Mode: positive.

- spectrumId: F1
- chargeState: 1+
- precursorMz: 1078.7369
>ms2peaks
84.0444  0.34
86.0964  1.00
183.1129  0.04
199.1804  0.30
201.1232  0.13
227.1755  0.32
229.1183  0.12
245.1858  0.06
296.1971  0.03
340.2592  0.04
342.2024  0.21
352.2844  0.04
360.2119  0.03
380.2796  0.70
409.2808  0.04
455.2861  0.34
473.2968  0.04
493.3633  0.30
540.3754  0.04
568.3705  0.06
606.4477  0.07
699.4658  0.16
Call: Tentatively pumilacidin C, CCC(C)C1NC(=O)C(CC(C)C)NC(=O)C(CC(=O)O)NC(=O)C(CC(C)C)NC(=O)C(CC(C)C)NC(=O)C(CC(C)C)NC(=O)C(CCC(=O)O)NC(=O)CC(CCCCCCCCCCCC(C)C)OC1=O or a related isomer (C56H99N7O13, [M+H]+). Likely class: Peptidomimetics. Estimated probability 0.51. RT = 9.1 min.
Peaks: 84.0444 C4H6NO+ | 86.0964 C5H12N+ | 199.1804 C11H23N2O+ | 201.1232 C9H17N2O3+ | 227.1755 C12H23N2O2+ | 229.1183 C10H17N2O4+ | 245.1858 C12H25N2O3+ | 340.2592 C18H34N3O3+ | 352.2844 C21H38NO3+
Ranked candidates for C56H99N7O13 [M+H]+: pumilacidin C, CCC(C)C1NC(=O)C(CC(C)C)NC(=O)C(CC(=O)O)NC(=O)C(CC(C)C)NC(=O)C(CC(C)C)NC(=O)C(CC(C)C)NC(=O)C(CCC(=O)O)NC(=O)CC(CCCCCCCCCCCC(C)C)OC1=O (15%) | something else (85%)

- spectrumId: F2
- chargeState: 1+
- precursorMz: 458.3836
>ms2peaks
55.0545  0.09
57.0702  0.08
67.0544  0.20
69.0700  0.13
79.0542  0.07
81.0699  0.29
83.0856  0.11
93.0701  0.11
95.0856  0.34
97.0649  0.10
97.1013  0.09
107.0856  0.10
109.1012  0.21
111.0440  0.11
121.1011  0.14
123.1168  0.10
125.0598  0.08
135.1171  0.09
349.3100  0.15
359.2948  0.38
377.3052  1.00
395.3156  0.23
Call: Best ion formula, uncertain: C26H52NO5+. A better scan would help confirm this. Estimated probability 0.89. RT = 9.2 min.
Peaks: 55.0545 C4H7+ | 57.0702 C4H9+ | 67.0544 C5H7+ | 69.0700 C5H9+ | 79.0542 C6H7+ | 81.0699 C6H9+ | 83.0856 C6H11+ | 93.0701 C7H9+ | 95.0856 C7H11+ | 97.0649 C6H9O+ | 97.1013 C7H13+ | 107.0856 C8H11+ | 109.1012 C8H13+ | 111.0440 C6H7O2+ | 121.1011 C9H13+ | 123.1168 C9H15+ | 125.0598 C7H9O2+ | 135.1171 C10H15+ | 349.3100 C23H41O2+ | 359.2948 C24H39O2+ loss of C2H13NO3 | 377.3052 C24H41O3+ loss of C2H11NO2 | 395.3156 C24H43O4+ loss of C2H9NO

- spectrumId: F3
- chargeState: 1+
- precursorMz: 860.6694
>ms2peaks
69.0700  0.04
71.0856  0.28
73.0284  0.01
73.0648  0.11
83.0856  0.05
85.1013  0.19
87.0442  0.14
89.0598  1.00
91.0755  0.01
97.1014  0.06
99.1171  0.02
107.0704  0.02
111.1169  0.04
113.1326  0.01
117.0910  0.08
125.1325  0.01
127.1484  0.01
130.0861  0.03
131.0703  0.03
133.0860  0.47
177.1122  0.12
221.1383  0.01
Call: Tentatively CCCCCCCCCCCCCCCCCCOCCOCCOCCOCCOCCOCCOCCOCCOCCOCCOCCOCCOCCO or a related isomer (C44H90O14, [M+NH4]+). Estimated probability 0.51. RT = 9.5 min.
Peaks: 69.0700 C5H9+ | 71.0856 C5H11+ | 73.0648 C4H9O+ | 83.0856 C6H11+ | 85.1013 C6H13+ | 87.0442 C4H7O2+ | 89.0598 C4H9O2+ | 97.1014 C7H13+ | 117.0910 C6H13O2+ | 133.0860 C6H13O3+ | 177.1122 C8H17O4+
Ranked candidates for C44H90O14 [M+NH4]+: CCCCCCCCCCCCCCCCCCOCCOCCOCCOCCOCCOCCOCCOCCOCCOCCOCCOCCOCCO (51%) | something else (49%)

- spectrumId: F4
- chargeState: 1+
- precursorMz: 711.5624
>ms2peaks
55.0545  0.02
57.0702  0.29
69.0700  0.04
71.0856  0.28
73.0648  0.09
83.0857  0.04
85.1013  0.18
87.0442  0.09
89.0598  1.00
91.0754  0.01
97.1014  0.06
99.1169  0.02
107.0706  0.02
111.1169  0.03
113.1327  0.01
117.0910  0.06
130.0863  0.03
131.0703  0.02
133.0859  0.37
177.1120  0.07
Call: Tentatively CCCCCCCCCCCCCCCCCCOCCOCCOCCOCCOCCOCCOCCOCCOCCOCCO or a related isomer (C38H78O11, [M+H]+). Likely class: Organooxygen compounds. Estimated probability 0.50. RT = 9.6 min.
Peaks: 57.0702 C4H9+ | 69.0700 C5H9+ | 71.0856 C5H11+ | 73.0648 C4H9O+ | 83.0857 C6H11+ | 85.1013 C6H13+ | 87.0442 C4H7O2+ | 97.1014 C7H13+ | 117.0910 C6H13O2+
Ranked candidates for C38H78O11 [M+H]+: CCCCCCCCCCCCCCCCCCOCCOCCOCCOCCOCCOCCOCCOCCOCCOCCO (11%) | CCCCCCCCCCCCCCOCC(C)OCC(C)OCC(C)OCC(C)OCCOCCOCCOCCOCCOCCO (10%) | CCCCCCCCCCCCCCCOCC(C)OCC(C)OCC(C)OCCOCCOCCOCCOCCOCCOCCO (4%) | something else (75%)

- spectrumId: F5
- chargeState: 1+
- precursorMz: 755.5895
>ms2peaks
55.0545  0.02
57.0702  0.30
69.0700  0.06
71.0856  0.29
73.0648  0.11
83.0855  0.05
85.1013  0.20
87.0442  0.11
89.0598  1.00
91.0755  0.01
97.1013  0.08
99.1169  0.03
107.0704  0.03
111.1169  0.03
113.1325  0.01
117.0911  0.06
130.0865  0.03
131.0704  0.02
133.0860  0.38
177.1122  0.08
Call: Best ion formula, uncertain: C40H83O12+. This ion alone may not settle the call. Estimated probability 0.52. RT = 9.6 min.
Peaks: 57.0702 C4H9+ | 69.0700 C5H9+ | 71.0856 C5H11+ | 73.0648 C4H9O+ | 83.0855 C6H11+ | 85.1013 C6H13+ | 87.0442 C4H7O2+ | 89.0598 C4H9O2+ | 97.1013 C7H13+ | 117.0911 C6H13O2+ | 133.0860 C6H13O3+ | 177.1122 C8H17O4+

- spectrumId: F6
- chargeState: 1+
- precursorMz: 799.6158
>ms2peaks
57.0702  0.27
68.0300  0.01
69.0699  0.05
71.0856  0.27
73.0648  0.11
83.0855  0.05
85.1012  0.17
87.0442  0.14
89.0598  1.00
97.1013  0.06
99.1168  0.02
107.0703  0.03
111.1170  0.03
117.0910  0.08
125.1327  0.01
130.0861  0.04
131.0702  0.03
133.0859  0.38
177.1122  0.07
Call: Tentatively CCCCCCCCCCCCCCCCCCOCCOCCOCCOCCOCCOCCOCCOCCOCCOCCOCCOCCO or a related isomer (C42H86O13, [M+H]+). Likely class: Organooxygen compounds. Estimated probability 0.50. RT = 9.5 min.
Peaks: 57.0702 C4H9+ | 69.0699 C5H9+ | 71.0856 C5H11+ | 73.0648 C4H9O+ | 83.0855 C6H11+ | 85.1012 C6H13+ | 87.0442 C4H7O2+ | 89.0598 C4H9O2+ | 97.1013 C7H13+ | 117.0910 C6H13O2+ | 133.0859 C6H13O3+ | 177.1122 C8H17O4+
Ranked candidates for C42H86O13 [M+H]+: CCCCCCCCCCCCCCCCCCOCCOCCOCCOCCOCCOCCOCCOCCOCCOCCOCCOCCO (35%) | CC(CCC(COCCOCCOCCOCCOCCOCCOCCOCCOCCOCCOCCOCCO)C(C)CC(C)(C)C)CC(C)(C)C (4%) | something else (61%)

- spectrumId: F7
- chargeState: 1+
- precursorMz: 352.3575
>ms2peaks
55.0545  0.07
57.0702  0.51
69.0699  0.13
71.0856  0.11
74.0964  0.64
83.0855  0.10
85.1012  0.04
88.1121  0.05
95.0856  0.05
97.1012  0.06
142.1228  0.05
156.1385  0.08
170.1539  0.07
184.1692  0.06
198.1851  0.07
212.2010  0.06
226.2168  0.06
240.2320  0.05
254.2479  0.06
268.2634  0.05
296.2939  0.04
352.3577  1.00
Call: C23H46NO+; most likely C23H45NO as [M+H]+. No structure assigned. Likely class: Fatty Acyls. Estimated probability 0.87. RT = 9.3 min.
Peaks: 55.0545 C4H7+ | 57.0702 C4H9+ | 69.0699 C5H9+ | 71.0856 C5H11+ | 74.0964 C4H12N+ | 83.0855 C6H11+ | 85.1012 C6H13+ | 88.1121 C5H14N+ | 95.0856 C7H11+ | 97.1012 C7H13+ | 142.1228 C8H16NO+ | 156.1385 C9H18NO+ | 170.1539 C10H20NO+ | 184.1692 C11H22NO+ | 198.1851 C12H24NO+ | 212.2010 C13H26NO+ | 226.2168 C14H28NO+ | 240.2320 C15H30NO+ | 254.2479 C16H32NO+ loss of C7H14 | 268.2634 C17H34NO+ loss of C6H12 | 296.2939 C19H38NO+ loss of C4H8 | 352.3577 C23H46NO+ precursor
Ranked candidates for C23H45NO [M+H]+: CCCCCCCCC=CCCCCCCCCC(=O)NCCCC (in silico) (8%) | something else (92%)

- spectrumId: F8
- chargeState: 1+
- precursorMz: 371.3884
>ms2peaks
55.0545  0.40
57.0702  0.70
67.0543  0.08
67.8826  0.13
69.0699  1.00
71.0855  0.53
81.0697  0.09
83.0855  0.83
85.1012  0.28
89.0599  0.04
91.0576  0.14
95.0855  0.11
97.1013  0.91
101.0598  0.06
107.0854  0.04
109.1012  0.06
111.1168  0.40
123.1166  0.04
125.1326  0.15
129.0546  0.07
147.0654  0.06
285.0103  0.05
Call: C24H51O2+; most likely C24H50O2 as [M+H]+. No structure assigned. Estimated probability 0.80. RT = 9.8 min.
Peaks: 55.0545 C4H7+ | 57.0702 C4H9+ | 67.0543 C5H7+ | 69.0699 C5H9+ | 71.0855 C5H11+ | 81.0697 C6H9+ | 83.0855 C6H11+ | 85.1012 C6H13+ | 95.0855 C7H11+ | 97.1013 C7H13+ | 109.1012 C8H13+ | 111.1168 C8H15+ | 123.1166 C9H15+ | 125.1326 C9H17+
Ranked candidates for C24H50O2 [M+H]+: tetracosane-1,14-diol, CCCCCCCCCCC(O)CCCCCCCCCCCCCO (8%) | tetracosane-1,15-diol, CCCCCCCCCC(O)CCCCCCCCCCCCCCO (5%) | 1,24-Tetracosanediol, OCCCCCCCCCCCCCCCCCCCCCCCCO (4%) | tetracosane-1,12-diol, CCCCCCCCCCCCC(O)CCCCCCCCCCCO (4%) | something else (79%)

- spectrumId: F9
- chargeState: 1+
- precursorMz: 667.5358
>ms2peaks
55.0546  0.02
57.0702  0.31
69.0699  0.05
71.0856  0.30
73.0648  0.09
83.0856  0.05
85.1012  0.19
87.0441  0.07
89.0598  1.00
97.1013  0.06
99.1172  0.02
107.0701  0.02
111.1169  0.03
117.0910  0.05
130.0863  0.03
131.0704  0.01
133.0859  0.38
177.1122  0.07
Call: Tentatively CCCCCCCCCCCCCCCCCCOCCOCCOCCOCCOCCOCCOCCOCCOCCO or a related isomer (C36H74O10, [M+H]+). Likely class: Organooxygen compounds. Estimated probability 0.53. RT = 9.6 min.
Peaks: 57.0702 C4H9+ | 69.0699 C5H9+ | 71.0856 C5H11+ | 73.0648 C4H9O+ | 83.0856 C6H11+ | 85.1012 C6H13+ | 87.0441 C4H7O2+ | 97.1013 C7H13+ | 117.0910 C6H13O2+
Ranked candidates for C36H74O10 [M+H]+: CCCCCCCCCCCCCCCCCCOCCOCCOCCOCCOCCOCCOCCOCCOCCO (53%) | something else (47%)

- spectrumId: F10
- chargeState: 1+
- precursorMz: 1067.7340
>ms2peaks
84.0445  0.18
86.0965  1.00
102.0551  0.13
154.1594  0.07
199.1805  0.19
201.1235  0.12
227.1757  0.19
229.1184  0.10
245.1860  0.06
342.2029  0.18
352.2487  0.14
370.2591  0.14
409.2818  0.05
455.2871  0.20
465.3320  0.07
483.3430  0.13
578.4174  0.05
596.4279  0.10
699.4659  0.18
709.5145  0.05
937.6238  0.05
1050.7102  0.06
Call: C54H99N8O13+; most likely C54H95N7O13 as [M+NH4]+. No structure assigned. Likely class: Peptidomimetics. Estimated probability 0.92. RT = 9.2 min.
Peaks: 84.0445 C4H6NO+ | 86.0965 C5H12N+ | 102.0551 C4H8NO2+ | 154.1594 C10H20N+ | 199.1805 C11H23N2O+ | 201.1235 C9H17N2O3+ | 227.1757 C12H23N2O2+ | 229.1184 C10H17N2O4+ | 245.1860 C12H25N2O3+ | 1050.7102 C54H96N7O13+ loss of NH3
Ranked candidates for C54H95N7O13 [M+NH4]+: Surfactin D, CC(C)CCCCCCCCCCC1CC(=O)NC(CCC(=O)O)C(=O)NC(CC(C)C)C(=O)NC(CC(C)C)C(=O)NC(C(C)C)C(=O)NC(CC(=O)O)C(=O)NC(CC(C)C)C(=O)NC(CC(C)C)C(=O)O1 (10%) | something else (90%)

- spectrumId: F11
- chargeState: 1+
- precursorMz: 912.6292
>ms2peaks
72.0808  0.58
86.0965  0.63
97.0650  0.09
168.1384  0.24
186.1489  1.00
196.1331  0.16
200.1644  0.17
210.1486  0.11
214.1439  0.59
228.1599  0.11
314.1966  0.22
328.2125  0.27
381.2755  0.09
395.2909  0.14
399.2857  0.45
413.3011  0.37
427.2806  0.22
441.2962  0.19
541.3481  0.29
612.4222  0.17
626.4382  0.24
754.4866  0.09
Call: Best ion formula, uncertain: C47H86N5O12+. Estimated probability 0.61. RT = 9.9 min.
Peaks: 72.0808 C4H10N+ | 86.0965 C5H12N+ | 97.0650 C6H9O+ | 168.1384 C10H18NO+ | 186.1489 C10H20NO2+ | 196.1331 C11H18NO2+ | 200.1644 C11H22NO2+ | 210.1486 C12H20NO2+ | 214.1439 C11H20NO3+ | 228.1599 C12H22NO3+ | 381.2755 C21H37N2O4+ | 395.2909 C22H39N2O4+ | 399.2857 C21H39N2O5+ | 413.3011 C22H41N2O5+ | 427.2806 C22H39N2O6+ | 441.2962 C23H41N2O6+ | 541.3481 C28H49N2O8+ | 612.4222 C32H58N3O8+ | 626.4382 C33H60N3O8+
Ranked candidates for C47H82N4O12 [M+NH4]+: CC(C)CC1C(=O)OC(C(C)C)C(=O)N(C)C(CC(C)C)C(=O)OC(C(C)C)C(=O)N(C)C(C(C)C)C(=O)OC(C(C)C)C(=O)N(C)C(CC(C)C)C(=O)OC(C(C)C)C(=O)N1C (39%) | something else (61%)

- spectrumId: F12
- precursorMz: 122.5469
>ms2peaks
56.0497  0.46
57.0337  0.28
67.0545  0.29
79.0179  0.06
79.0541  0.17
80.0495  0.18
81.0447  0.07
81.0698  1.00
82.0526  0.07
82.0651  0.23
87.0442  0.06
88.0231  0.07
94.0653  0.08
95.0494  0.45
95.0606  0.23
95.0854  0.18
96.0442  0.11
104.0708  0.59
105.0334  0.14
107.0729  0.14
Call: No confident formula. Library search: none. RT = 9.1 min

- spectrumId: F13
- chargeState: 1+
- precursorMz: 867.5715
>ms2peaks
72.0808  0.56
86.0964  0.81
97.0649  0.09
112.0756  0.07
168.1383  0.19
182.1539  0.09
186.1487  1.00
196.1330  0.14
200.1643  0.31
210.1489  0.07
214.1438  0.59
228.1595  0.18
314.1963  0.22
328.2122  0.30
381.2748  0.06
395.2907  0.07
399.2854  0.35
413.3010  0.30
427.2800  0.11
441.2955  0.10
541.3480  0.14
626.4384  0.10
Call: Small ions: 168.1383 C10H18NO+, 112.0756 C6H10NO+, 97.0649 C6H9O+, 86.0964 C5H12N+, 72.0808 C4H10N+. Often a marker: 86.0964 (leucine or isoleucine immonium); isomers are possible. No confident formula. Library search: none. RT = 9.9 min

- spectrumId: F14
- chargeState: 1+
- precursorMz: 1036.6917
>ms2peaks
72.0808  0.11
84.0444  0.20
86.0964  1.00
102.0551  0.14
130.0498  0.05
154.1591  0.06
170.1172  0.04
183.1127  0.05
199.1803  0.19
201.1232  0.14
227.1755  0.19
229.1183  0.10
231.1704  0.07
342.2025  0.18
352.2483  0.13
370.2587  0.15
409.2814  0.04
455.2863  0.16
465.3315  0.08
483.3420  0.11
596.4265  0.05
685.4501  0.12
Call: C53H94N7O13+; most likely C53H93N7O13 as [M+H]+. No structure assigned. Likely class: Peptidomimetics. Estimated probability 0.98. RT = 9.0 min.
Peaks: 72.0808 C4H10N+ | 84.0444 C4H6NO+ | 86.0964 C5H12N+ | 102.0551 C4H8NO2+ | 130.0498 C5H8NO3+ | 154.1591 C10H20N+ | 170.1172 C9H16NO2+ | 183.1127 C9H15N2O2+ | 199.1803 C11H23N2O+ | 201.1232 C9H17N2O3+ | 227.1755 C12H23N2O2+ | 229.1183 C10H17N2O4+ | 231.1704 C11H23N2O3+ | 465.3315 C26H45N2O5+ | 483.3420 C26H47N2O6+
Ranked candidates for C53H93N7O13 [M+H]+: Surfactin C, CC(C)CCCCCCCCCC1CC(O)=NC(CCC(=O)O)C(O)=NC(CC(C)C)C(O)=NC(CC(C)C)C(O)=NC(C(C)C)C(O)=NC(CC(=O)O)C(O)=NC(CC(C)C)C(O)=NC(CC(C)C)C(=O)O1 (30%) | CCCCCCCCCCCCC1CC(=O)NC(CCC(=O)O)C(=O)NC(CC(C)C)C(=O)NC(CC(C)C)C(=O)NC(C(C)C)C(=O)NC(CC(=O)O)C(=O)NC(CC(C)C)C(=O)NC(CC(C)C)C(=O)O1 (15%) | CC(C)CCCCCCCCCCC1OC(=O)C(CC(C)C)NC(=O)C(CC(C)C)NC(=O)C(CC(=O)O)NC(=O)C(C(C)C)NC(=O)C(CC(C)C)NC(=O)C(CC(C)C)NC(=O)C(CCC(=O)O)NC1=O (7%) | CCC(C)CCCCCCCCC1CC(O)=NC(CCC(=O)O)C(O)=NC(CC(C)C)C(O)=NC(CC(C)C)C(O)=NC(C(C)C)C(O)=NC(CC(=O)O)C(O)=NC(CC(C)C)C(O)=NC(CC(C)C)C(=O)O1 (6%) | CCC(C)CCCCCCCCC1CC(=O)NC(CCC(=O)O)C(=O)NC(CC(C)C)C(=O)NC(CC(C)C)C(=O)NC(C(C)C)C(=O)NC(CC(=O)O)C(=O)NC(CC(C)C)C(=O)NC(C(C)CC)C(=O)O1 (5%) | something else (37%)

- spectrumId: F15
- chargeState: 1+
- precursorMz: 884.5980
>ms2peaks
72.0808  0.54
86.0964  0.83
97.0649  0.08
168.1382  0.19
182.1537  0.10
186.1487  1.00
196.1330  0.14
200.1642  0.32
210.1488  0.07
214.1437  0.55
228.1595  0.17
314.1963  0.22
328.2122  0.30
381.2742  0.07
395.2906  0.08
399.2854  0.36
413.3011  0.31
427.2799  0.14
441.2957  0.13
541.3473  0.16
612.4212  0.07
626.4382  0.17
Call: Small ions: 168.1382 C10H18NO+, 97.0649 C6H9O+, 86.0964 C5H12N+, 72.0808 C4H10N+. Often a marker: 86.0964 (leucine or isoleucine immonium); isomers are possible. No confident formula. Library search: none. RT = 9.9 min

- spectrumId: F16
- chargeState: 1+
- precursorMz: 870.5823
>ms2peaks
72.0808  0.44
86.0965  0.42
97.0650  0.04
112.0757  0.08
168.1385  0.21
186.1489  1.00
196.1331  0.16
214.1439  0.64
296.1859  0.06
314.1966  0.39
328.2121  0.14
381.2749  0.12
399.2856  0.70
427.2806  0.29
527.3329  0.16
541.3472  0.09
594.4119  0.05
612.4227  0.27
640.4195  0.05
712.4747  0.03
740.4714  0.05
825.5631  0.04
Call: Small ions: 168.1385 C10H18NO+, 112.0757 C6H10NO+, 86.0965 C5H12N+, 72.0808 C4H10N+. Often a marker: 86.0965 (leucine or isoleucine immonium); isomers are possible. No confident formula. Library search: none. RT = 9.7 min

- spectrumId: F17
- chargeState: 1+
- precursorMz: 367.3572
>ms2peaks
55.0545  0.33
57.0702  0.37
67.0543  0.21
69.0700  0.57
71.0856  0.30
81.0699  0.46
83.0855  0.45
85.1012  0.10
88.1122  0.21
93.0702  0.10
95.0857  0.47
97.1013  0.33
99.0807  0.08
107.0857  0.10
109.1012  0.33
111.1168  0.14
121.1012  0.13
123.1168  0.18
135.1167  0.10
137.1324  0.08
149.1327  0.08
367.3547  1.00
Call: Small ions: 149.1327 C11H17+, 137.1324 C10H17+, 135.1167 C10H15+, 123.1168 C9H15+, 121.1012 C9H13+, 111.1168 C8H15+, 109.1012 C8H13+, 107.0857 C8H11+, 99.0807 C6H11O+, 97.1013 C7H13+, 95.0857 C7H11+, 93.0702 C7H9+, 88.1122 C5H14N+, 85.1012 C6H13+, 83.0855 C6H11+, 81.0699 C6H9+, 71.0856 C5H11+, 69.0700 C5H9+, 67.0543 C5H7+, 57.0702 C4H9+, 55.0545 C4H7+. No confident formula. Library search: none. RT = 9.5 min

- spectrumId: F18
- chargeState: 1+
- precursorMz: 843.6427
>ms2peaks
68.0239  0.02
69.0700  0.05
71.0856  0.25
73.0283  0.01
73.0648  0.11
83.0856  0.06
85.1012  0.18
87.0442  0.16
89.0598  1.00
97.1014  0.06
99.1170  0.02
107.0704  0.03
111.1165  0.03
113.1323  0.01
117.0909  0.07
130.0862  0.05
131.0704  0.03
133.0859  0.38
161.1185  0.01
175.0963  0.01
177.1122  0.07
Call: Tentatively CCCCCCCCCCCCCCCCCCOCCOCCOCCOCCOCCOCCOCCOCCOCCOCCOCCOCCOCCO or a related isomer (C44H90O14, [M+H]+). Likely class: Organooxygen compounds. Estimated probability 0.52. RT = 9.5 min.
Peaks: 69.0700 C5H9+ | 71.0856 C5H11+ | 73.0648 C4H9O+ | 83.0856 C6H11+ | 85.1012 C6H13+ | 87.0442 C4H7O2+ | 89.0598 C4H9O2+ | 97.1014 C7H13+ | 117.0909 C6H13O2+ | 133.0859 C6H13O3+ | 177.1122 C8H17O4+
Ranked candidates for C44H90O14 [M+H]+: CCCCCCCCCCCCCCCCCCOCCOCCOCCOCCOCCOCCOCCOCCOCCOCCOCCOCCOCCO (11%) | CCCCCCCCCCCCOCCOCCOCCOCCOCCOCCOCCOCCOCCOCCOCCOCCOCCOCCCCCC (in silico) (4%) | something else (85%)

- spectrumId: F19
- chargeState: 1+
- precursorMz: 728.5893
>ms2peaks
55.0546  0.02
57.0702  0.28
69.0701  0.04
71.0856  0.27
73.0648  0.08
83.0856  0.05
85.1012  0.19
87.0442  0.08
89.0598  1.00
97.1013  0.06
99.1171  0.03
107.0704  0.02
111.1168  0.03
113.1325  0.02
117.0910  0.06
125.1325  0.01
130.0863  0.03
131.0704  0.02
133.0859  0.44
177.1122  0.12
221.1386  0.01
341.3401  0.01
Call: Tentatively CCCCCCCCCCCCCCCCCCOCCOCCOCCOCCOCCOCCOCCOCCOCCOCCO or a related isomer (C38H78O11, [M+NH4]+). Likely class: Organooxygen compounds. Estimated probability 0.70. RT = 9.6 min.
Peaks: 57.0702 C4H9+ | 69.0701 C5H9+ | 71.0856 C5H11+ | 73.0648 C4H9O+ | 83.0856 C6H11+ | 85.1012 C6H13+ | 87.0442 C4H7O2+ | 97.1013 C7H13+ | 117.0910 C6H13O2+
Ranked candidates for C38H78O11 [M+NH4]+: CCCCCCCCCCCCCCCCCCOCCOCCOCCOCCOCCOCCOCCOCCOCCOCCO (70%) | something else (30%)

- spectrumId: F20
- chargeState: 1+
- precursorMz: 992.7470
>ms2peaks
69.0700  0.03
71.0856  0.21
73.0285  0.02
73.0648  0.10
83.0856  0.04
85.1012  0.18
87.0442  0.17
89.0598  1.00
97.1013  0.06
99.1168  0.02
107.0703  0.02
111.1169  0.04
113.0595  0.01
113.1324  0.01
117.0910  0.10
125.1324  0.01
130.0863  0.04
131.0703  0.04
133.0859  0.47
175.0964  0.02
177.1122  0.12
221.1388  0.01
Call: Tentatively CCCCCCCCCCCCCCCCCCOCCOCCOCCOCCOCCOCCOCCOCCOCCOCCOCCOCCOCCOCCOCCOCCO or a related isomer (C50H102O17, [M+NH4]+). Estimated probability 0.52. RT = 9.5 min.
Peaks: 71.0856 C5H11+ | 73.0648 C4H9O+ | 83.0856 C6H11+ | 85.1012 C6H13+ | 87.0442 C4H7O2+ | 89.0598 C4H9O2+ | 97.1013 C7H13+ | 117.0910 C6H13O2+ | 133.0859 C6H13O3+ | 177.1122 C8H17O4+
Ranked candidates for C50H102O17 [M+NH4]+: CCCCCCCCCCCCCCCCCCOCCOCCOCCOCCOCCOCCOCCOCCOCCOCCOCCOCCOCCOCCOCCOCCO (52%) | CC(C)CCCCCCCCCCCCCCCOCCOCCOCCOCCOCCOCCOCCOCCOCCOCCOCCOCCOCCOCCOCCOCCO (4%) | something else (44%)

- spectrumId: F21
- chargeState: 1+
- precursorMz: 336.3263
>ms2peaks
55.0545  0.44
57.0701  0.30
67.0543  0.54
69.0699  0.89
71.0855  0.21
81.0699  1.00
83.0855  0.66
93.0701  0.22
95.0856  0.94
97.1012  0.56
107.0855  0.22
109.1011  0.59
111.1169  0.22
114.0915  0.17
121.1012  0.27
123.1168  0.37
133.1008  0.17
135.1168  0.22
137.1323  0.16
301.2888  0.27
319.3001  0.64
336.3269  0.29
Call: Tentatively the lipid FA 22:2 amide (C22H41NO, [M+H]+). Estimated probability 0.92. RT = 9.1 min.
Peaks: 55.0545 C4H7+ | 57.0701 C4H9+ | 67.0543 C5H7+ | 69.0699 C5H9+ | 71.0855 C5H11+ | 81.0699 C6H9+ | 83.0855 C6H11+ | 93.0701 C7H9+ | 95.0856 C7H11+ | 97.1012 C7H13+ | 107.0855 C8H11+ | 109.1011 C8H13+ | 111.1169 C8H15+ | 114.0915 C6H12NO+ | 121.1012 C9H13+ | 123.1168 C9H15+ | 133.1008 C10H13+ | 135.1168 C10H15+ | 137.1323 C10H17+ | 301.2888 C22H37+ loss of H2O + NH3 | 319.3001 C22H39O+ loss of NH3 | 336.3269 C22H42NO+ precursor

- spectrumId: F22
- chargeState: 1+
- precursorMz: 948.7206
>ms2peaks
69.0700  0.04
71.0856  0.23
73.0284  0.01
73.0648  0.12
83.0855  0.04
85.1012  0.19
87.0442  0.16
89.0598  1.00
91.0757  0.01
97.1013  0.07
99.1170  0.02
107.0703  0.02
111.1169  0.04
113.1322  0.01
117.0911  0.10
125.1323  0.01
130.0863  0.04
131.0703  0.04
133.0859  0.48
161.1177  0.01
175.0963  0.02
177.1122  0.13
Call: C48H102NO16+; most likely C48H98O16 as [M+NH4]+. No structure assigned. Estimated probability 0.88. RT = 9.5 min.
Peaks: 71.0856 C5H11+ | 73.0648 C4H9O+ | 83.0855 C6H11+ | 85.1012 C6H13+ | 87.0442 C4H7O2+ | 89.0598 C4H9O2+ | 97.1013 C7H13+ | 117.0911 C6H13O2+ | 133.0859 C6H13O3+ | 177.1122 C8H17O4+
Ranked candidates for C48H98O16 [M+NH4]+: CCCCCCCCCCCCCCCCCCOCCOCCOCCOCCOCCOCCOCCOCCOCCOCCOCCOCCOCCOCCOCCO (48%) | something else (52%)

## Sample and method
Source given for the study: community of bacterial strains
Instrument: Q Exactive Plus
Study design: Bacterial strains were isolated from the Neptune's Cup sponge Cliona patera, grown in marine broth and extracted with ethyl acetate. Extracts of quorum sensing inhibitory strains were profiled by LC-MS/MS molecular networking to compare their chemistry.
Sample: material: bacterial culture ethyl acetate extract; medium: marine broth; method: Q Exactive Plus, C18, positive mode; extract: ethyl acetate; setting: sponge inner cup
Dataset: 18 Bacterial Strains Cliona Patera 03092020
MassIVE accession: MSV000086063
